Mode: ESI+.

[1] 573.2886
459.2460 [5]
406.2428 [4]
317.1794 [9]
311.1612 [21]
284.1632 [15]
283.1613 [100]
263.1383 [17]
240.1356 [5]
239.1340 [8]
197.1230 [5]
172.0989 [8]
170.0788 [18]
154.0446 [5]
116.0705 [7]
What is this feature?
Best ion formula, uncertain: C29H41N4O8+. This scan alone may not settle the call. Observed at 308 s.
Assigned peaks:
  406.2428 = C19H36NO8+
  317.1794 = C13H25N4O5+
  311.1612 = C15H23N2O5+
  283.1613 = C9H23N4O6+
  263.1383 = C14H19N2O3+
  239.1340 = C7H19N4O5+
  197.1230 = C5H17N4O4+
  170.0788 = C6H10N4O2+•
  116.0705 = C5H10NO2+

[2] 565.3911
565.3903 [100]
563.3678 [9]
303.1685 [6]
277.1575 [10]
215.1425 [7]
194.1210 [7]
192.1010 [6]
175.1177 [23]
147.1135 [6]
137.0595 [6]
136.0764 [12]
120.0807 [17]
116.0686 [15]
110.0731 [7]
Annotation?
Small ions: 136.0764 C8H10NO+, 120.0807 C8H10N+. Commonly read as 136.0764 (tyrosine immonium), 120.0807 (phenylalanine immonium), though other structures fit. No formula scored well. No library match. Observed at 259 s.

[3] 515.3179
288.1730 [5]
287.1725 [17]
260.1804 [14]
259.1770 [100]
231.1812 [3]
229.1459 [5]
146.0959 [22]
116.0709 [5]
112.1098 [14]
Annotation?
Likely formula C28H42N4O5 ([M+H]+, ion C28H43N4O5+). Class: Carboxylic acids and derivatives. Observed at 306 s.
Assigned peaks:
  259.1770 = C11H23N4O3+
  146.0959 = C10H12N+
  116.0709 = C5H10NO2+

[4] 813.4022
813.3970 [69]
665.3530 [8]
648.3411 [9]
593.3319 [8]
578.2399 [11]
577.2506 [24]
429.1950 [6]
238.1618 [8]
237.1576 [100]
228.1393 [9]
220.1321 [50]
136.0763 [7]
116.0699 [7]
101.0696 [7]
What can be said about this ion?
Small ions: 136.0763 C8H10NO+, 116.0699 C5H10NO2+. No formula scored well. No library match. Observed at 275 s.

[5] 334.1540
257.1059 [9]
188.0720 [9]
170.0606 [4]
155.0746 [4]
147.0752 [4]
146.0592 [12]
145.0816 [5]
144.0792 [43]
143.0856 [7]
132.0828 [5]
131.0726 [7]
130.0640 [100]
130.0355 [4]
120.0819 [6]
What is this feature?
Likely formula C20H19N3O2 ([M+H]+, ion C20H20N3O2+). Class: Indoles and derivatives. Observed at 255 s.
Assigned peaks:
  257.1059 = C18H13N2+ loss of C2H7NO2
  146.0592 = C9H8NO+
  143.0856 = C11H11+
  130.0640 = C9H8N+
Possible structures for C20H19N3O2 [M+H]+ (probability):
  0.30 O=C(O)C(Cc1c[nH]c2ccccc12)NCc1c[nH]c2ccccc12
  0.05 CC1(OC(=O)C(N)Cc2c[nH]c3ccccc23)C=Nc2ccccc21
  0.65 not listed

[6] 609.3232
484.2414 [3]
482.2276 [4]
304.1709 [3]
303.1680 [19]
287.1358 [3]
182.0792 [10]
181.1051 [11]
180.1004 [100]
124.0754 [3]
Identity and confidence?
Likely formula C33H44N4O7 ([M+H]+, ion C33H45N4O7+). Class: Tetrapyrroles and derivatives. Observed at 285 s.
Assigned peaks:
  482.2276 = C26H32N3O6+
  180.1004 = C8H12N4O+•
Possible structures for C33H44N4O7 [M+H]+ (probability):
  0.30 CCC1=C(C)C(Cc2[nH]c(Cc3[nH]c(CC4NC(=O)C(C)=C4CCO)c(C)c3CCC(=O)O)c(CCC(=O)O)c2C)NC1=O
  0.04 CC=C1C(=O)NC(Cc2[nH]c(Cc3[nH]c(=CC4NC(=O)C(C)C4CC)c(=CO)c3CCC(=O)O)c(CCC(=O)O)c2C)C1C
  0.04 CCC1C(=O)NC(Cc2[nH]c(Cc3[nH]c(C=C4NC(=O)C(C)C4CC)c(C)c3CCC(=O)O)c(CCC(=O)O)c2C)C1=CO
  0.62 not listed

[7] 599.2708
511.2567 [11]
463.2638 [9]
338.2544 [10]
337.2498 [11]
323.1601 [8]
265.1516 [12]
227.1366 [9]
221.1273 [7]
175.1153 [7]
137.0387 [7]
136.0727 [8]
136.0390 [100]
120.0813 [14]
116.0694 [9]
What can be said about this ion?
Small ions: 120.0813 C8H10N+. No formula scored well. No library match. Observed at 241 s.

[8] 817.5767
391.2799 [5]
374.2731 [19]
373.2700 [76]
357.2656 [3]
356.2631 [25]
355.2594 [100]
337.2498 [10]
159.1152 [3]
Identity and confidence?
Composition C48H81O10+; not identified further. This scan alone may not settle the call. Much of the strong signal is not assigned to this ion. Observed at 299 s.

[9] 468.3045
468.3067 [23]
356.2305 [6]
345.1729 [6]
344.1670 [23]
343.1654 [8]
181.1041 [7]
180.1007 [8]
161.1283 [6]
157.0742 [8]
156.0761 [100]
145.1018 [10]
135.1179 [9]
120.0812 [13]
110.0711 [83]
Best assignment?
Likely formula C24H41N3O6 ([M+H]+, ion C24H42N3O6+). This scan alone may not settle the call. Observed at 257 s.
Assigned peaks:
  468.3067 = precursor
  180.1007 = C10H14NO2+
  161.1283 = C7H17N2O2+
  156.0761 = C6H10N3O2+
  145.1018 = C11H13+
  120.0812 = C8H10N+
  110.0711 = C5H8N3+
Possible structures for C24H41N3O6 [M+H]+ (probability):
  0.13 CCCCCCCCC1OOC(CCCCCCCC(=O)NC(Cc2cnc[nH]2)C(=O)O)O1 (in silico)
  0.87 not listed

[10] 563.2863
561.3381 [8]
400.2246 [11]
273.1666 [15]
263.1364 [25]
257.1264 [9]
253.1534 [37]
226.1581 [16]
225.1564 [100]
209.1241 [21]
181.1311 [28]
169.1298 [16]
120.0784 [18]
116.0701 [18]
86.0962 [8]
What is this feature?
Best ion formula, uncertain: C28H43N4O6S+. Observed at 295 s.
Assigned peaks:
  273.1666 = C18H25S+
  253.1534 = C13H21N2O3+
  225.1564 = C7H21N4O4+
  209.1241 = C6H17N4O4+
  116.0701 = C5H10NO2+
  86.0962 = C5H12N+

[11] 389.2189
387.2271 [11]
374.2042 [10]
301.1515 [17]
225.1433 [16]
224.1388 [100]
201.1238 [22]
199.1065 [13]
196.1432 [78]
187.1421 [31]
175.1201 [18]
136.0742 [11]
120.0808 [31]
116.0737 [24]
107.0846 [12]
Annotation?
Small ions: 120.0808 C8H10N+, 107.0846 C8H11+. Commonly read as 120.0808 (phenylalanine immonium), though other structures fit. No formula scored well. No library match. Observed at 219 s.

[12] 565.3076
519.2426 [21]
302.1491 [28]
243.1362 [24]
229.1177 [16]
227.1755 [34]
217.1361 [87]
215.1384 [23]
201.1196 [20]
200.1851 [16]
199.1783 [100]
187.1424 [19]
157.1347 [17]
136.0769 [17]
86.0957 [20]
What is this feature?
Small ions: 86.0957 C5H12N+. Commonly read as 86.0957 (leucine or isoleucine immonium), though other structures fit. No formula scored well. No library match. Observed at 214 s.

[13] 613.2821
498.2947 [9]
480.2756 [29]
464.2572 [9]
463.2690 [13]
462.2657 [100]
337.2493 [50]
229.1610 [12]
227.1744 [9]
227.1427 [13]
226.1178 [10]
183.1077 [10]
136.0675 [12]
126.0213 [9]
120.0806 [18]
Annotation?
[M+NH4]+ of C26H45NO10S2; a weak lead is 3-Sulfocholyltaurine, CC(CCC(=O)NCCS(=O)(=O)O)C1CCC2C3C(O)CC4CC(OS(=O)(=O)O)CCC4(C)C3CC(O)C12C or something close to it. Observed at 246 s.
Assigned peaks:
  229.1610 = C13H25OS+
  227.1744 = C12H23N2O2+
  227.1427 = C16H19O+
  126.0213 = C2H8NO3S+
  120.0806 = C8H10N+
Possible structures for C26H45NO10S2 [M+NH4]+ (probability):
  0.21 3-Sulfocholyltaurine, CC(CCC(=O)NCCS(=O)(=O)O)C1CCC2C3C(O)CC4CC(OS(=O)(=O)O)CCC4(C)C3CC(O)C12C
  0.11 CC(CCC(=O)NCCS(=O)(=O)O)C1CCC2C3C(OS(=O)(=O)O)CC4CC(O)CCC4(C)C3CC(O)C12C
  0.07 CC(CCC(=O)NCCS(=O)(=O)O)C1CCC2C3C(OS(=O)(=O)O)C(O)C4CC(O)CCC4(C)C3CCC12C
  0.61 not listed

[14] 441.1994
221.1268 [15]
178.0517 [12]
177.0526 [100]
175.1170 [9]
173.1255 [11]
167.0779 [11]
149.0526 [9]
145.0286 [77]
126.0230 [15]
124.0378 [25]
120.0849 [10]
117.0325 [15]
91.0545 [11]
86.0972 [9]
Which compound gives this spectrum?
Best ion formula, uncertain: C24H29N2O6+. Observed at 257 s.

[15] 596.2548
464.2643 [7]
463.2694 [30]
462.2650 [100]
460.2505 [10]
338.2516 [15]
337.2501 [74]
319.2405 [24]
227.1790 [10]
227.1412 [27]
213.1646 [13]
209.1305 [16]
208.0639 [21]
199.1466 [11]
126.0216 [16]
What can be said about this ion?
[M+H]+ of C26H45NO10S2; a weak lead is 3-Sulfocholyltaurine, CC(CCC(=O)NCCS(=O)(=O)O)C1CCC2C3C(O)CC4CC(OS(=O)(=O)O)CCC4(C)C3CC(O)C12C or something close to it. Class: Steroids and steroid derivatives. Observed at 245 s.
Assigned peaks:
  460.2505 = C22H38NO9+
  337.2501 = C24H33O+
  319.2405 = C24H31+
  227.1790 = C17H23+
  213.1646 = C16H21+
  208.0639 = C7H14NO4S+
  199.1466 = C15H19+
  126.0216 = C2H8NO3S+
Possible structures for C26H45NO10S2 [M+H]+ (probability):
  0.40 3-Sulfocholyltaurine, CC(CCC(=O)NCCS(=O)(=O)O)C1CCC2C3C(O)CC4CC(OS(=O)(=O)O)CCC4(C)C3CC(O)C12C
  0.13 CC(CCC(=O)NCCS(=O)(=O)O)C1CCC2C3C(OS(=O)(=O)O)CC4CC(O)CCC4(C)C3CC(O)C12C
  0.06 CC(CCC(=O)NCCS(=O)(=O)O)C1CCC2C3C(OS(=O)(=O)O)C(O)C4CC(O)CCC4(C)C3CCC12C
  0.41 not listed

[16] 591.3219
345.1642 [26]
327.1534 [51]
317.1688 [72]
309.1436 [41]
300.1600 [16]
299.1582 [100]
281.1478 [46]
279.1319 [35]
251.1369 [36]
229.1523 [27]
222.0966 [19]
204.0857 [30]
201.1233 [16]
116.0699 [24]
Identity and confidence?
Likely formula C26H46N4O11 ([M+H]+, ion C26H47N4O11+). Observed at 212 s.
Assigned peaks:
  345.1642 = C15H25N2O7+
  327.1534 = C15H23N2O6+
  317.1688 = C14H25N2O6+
  309.1436 = C15H21N2O5+
  299.1582 = C14H23N2O5+
  281.1478 = C14H21N2O4+
  279.1319 = C14H19N2O4+
  222.0966 = C8H16NO6+
  204.0857 = C8H14NO5+
  201.1233 = C9H17N2O3+
  116.0699 = C5H10NO2+

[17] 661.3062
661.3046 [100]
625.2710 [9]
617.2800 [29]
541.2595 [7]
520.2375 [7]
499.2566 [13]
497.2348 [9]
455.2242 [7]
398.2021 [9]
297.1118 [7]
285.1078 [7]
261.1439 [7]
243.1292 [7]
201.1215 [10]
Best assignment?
Best ion formula, uncertain: C30H46N4NaO11+. Another ion of the same compound would help confirm this. Observed at 217 s.
Assigned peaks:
  661.3046 = precursor
  261.1439 = C11H21N2O5+
  243.1292 = C6H19N4O6+
  201.1215 = C7H18N2NaO3+

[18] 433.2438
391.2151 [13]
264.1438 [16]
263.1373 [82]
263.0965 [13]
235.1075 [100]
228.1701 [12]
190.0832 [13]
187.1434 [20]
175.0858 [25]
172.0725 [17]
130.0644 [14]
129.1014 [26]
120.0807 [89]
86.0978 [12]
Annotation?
Small ions: 130.0644 C9H8N+, 120.0807 C8H10N+. Commonly read as 120.0807 (phenylalanine immonium), though other structures fit. No formula scored well. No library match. Observed at 255 s.

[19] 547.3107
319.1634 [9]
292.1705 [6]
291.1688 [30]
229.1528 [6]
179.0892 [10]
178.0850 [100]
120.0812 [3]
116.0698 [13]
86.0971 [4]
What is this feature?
Likely formula C28H42N4O7 ([M+H]+, ion C28H43N4O7+). Observed at 249 s.
Assigned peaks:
  319.1634 = C17H23N2O4+
  291.1688 = C16H23N2O3+
  116.0698 = C5H10NO2+
  86.0971 = C5H12N+

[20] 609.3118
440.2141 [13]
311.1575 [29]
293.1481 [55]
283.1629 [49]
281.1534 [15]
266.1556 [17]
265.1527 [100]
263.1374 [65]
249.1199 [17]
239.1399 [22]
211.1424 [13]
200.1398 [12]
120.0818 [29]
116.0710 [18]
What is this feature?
Best ion formula, uncertain: C29H45N4O10+. Observed at 214 s.
Assigned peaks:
  440.2141 = C21H32N2O8+•
  293.1481 = C15H21N2O4+
  281.1534 = C19H21O2+
  265.1527 = C14H21N2O3+
  263.1374 = C14H19N2O3+
  249.1199 = C8H17N4O5+
  239.1399 = C12H19N2O3+
  211.1424 = C11H19N2O2+
  200.1398 = C9H18N3O2+
  116.0710 = C5H10NO2+

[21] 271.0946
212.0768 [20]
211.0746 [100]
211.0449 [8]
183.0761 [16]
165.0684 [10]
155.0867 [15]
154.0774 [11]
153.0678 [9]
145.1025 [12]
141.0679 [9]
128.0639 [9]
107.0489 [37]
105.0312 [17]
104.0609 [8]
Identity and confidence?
Likely formula C16H14O4 ([M+H]+, ion C16H15O4+). This scan alone may not settle the call. Observed at 270 s.
Assigned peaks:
  211.0746 = C14H11O2+ loss of C2H4O2
  154.0774 = C12H10+•
  107.0489 = C7H7O+

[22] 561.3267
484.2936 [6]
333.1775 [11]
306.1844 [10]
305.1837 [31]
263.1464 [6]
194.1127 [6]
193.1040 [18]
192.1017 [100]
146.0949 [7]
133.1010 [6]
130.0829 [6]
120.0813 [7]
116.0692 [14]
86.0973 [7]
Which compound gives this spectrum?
Likely formula C29H44N4O7 ([M+H]+, ion C29H45N4O7+). Observed at 249 s.
Assigned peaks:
  333.1775 = C13H25N4O6+
  305.1837 = C17H25N2O3+
  194.1127 = C6H16N3O4+
  192.1017 = C11H14NO2+
  133.1010 = C10H13+
  120.0813 = C8H10N+
  86.0973 = C5H12N+

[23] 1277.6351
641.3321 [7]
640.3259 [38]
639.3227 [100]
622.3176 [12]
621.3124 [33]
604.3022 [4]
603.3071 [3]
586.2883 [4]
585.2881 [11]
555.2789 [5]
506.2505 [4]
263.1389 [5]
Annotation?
Best ion formula, uncertain: C60H93N8O22+. Another ion of the same compound would help confirm this. Much of the strong signal is not assigned to this ion. Observed at 217 s.

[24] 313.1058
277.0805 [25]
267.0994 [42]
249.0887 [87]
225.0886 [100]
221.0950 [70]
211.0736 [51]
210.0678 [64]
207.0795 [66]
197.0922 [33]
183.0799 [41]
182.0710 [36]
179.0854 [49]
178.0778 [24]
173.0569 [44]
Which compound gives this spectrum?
Composition C18H17O5+; not identified further. This scan alone may not settle the call. Observed at 243 s.

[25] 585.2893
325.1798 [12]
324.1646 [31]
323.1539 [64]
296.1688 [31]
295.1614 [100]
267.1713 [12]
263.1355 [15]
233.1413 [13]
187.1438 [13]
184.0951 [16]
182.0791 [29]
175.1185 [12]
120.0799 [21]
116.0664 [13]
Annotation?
Best ion formula, uncertain: C30H41N4O8+. This scan alone may not settle the call. Observed at 280 s.
Assigned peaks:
  325.1798 = C21H25O3+
  324.1646 = C13H26NO8+
  323.1539 = C11H23N4O7+
  296.1688 = C12H26NO7+
  295.1614 = C10H23N4O6+
  267.1713 = C14H23N2O3+
  263.1355 = C9H19N4O5+
  233.1413 = C14H19NO2+•
  187.1438 = C9H19N2O2+
  184.0951 = C7H12N4O2+•
  175.1185 = C6H15N4O2+
  120.0799 = C8H10N+

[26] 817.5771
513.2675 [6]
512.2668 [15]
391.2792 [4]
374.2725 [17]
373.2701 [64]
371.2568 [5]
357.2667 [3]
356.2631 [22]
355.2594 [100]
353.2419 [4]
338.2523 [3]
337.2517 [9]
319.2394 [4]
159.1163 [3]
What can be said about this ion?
Composition C48H81O10+; not identified further. This scan alone may not settle the call. Much of the strong signal is not assigned to this ion. Observed at 298 s.

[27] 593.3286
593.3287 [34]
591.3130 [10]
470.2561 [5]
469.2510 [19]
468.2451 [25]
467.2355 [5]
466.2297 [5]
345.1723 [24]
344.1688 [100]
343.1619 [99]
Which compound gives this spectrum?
Likely formula C33H44N4O6 ([M+H]+, ion C33H45N4O6+). Class: Tetrapyrroles and derivatives. Observed at 274 s.
Assigned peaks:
  593.3287 = precursor
  344.1688 = C14H24N4O6+•
  343.1619 = C14H23N4O6+
Possible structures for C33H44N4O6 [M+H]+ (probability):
  0.16 CCC1=C(C)C(Cc2[nH]c(C=C3N=C(CC4NC(=O)C(C)C4CC)C(C)=C3CCC(=O)O)c(CCC(=O)O)c2C)NC1=O (in silico)
  0.84 not listed

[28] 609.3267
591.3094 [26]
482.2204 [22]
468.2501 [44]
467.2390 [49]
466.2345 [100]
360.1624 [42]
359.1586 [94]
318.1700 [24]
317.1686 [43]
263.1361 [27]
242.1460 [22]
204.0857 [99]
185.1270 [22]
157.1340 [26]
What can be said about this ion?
Small ions: 157.1340 C8H17N2O+. No formula scored well. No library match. Observed at 259 s.

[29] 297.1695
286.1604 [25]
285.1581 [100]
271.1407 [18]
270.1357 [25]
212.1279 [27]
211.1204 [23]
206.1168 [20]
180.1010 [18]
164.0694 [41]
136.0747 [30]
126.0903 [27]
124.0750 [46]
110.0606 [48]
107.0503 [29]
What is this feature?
Small ions: 110.0606 C6H8NO+. No formula scored well. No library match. Observed at 273 s.

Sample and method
Organism or sample type: Mus musculus
Instrument: maXis
Preparation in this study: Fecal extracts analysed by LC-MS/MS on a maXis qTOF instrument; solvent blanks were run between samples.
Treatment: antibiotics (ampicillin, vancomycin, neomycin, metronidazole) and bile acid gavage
Time: before antibiotics
Method: maXis qTOF, LC-MS/MS
Material: feces
Data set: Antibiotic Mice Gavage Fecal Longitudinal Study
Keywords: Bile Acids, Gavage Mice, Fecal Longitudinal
